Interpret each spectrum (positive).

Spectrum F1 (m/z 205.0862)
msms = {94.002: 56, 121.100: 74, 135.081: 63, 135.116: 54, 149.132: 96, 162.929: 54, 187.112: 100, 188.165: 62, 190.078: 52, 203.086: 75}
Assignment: Tentative composition C12H13O3+. This spectrum alone may not be enough to confirm it. Retention 2163 s.

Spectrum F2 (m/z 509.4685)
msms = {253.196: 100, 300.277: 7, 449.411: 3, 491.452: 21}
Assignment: Ranked ion formulas (unconfirmed): C31H61N2O3+ (score 0.84, explains 65%). If right, neutral C31H60N2O3, [M+H]+. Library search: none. Retention 2168 s.

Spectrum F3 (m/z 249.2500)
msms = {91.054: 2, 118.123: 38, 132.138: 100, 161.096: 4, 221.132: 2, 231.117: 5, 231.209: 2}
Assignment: No formula scored well. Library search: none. Retention 2238 s.

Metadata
Sample origin: Homo sapiens
Mass spectrometer: LTQ Orbitrap Velos
Study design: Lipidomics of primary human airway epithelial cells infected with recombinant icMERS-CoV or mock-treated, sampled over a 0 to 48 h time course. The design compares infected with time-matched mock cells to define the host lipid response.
Preparation in this study: MPLEx chloroform/methanol extraction of cells; lipid (organic) phase dried and analysed by reversed-phase LC-MS/MS on LTQ Orbitrap Velos, positive mode, HSS T3 column.
Method: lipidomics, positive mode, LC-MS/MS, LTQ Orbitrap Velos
Time: 48 h
Extract: MPLEx chloroform/methanol, lipid phase
Treatment: icMERS-CoV infection
Material: primary human airway epithelial cells
Title: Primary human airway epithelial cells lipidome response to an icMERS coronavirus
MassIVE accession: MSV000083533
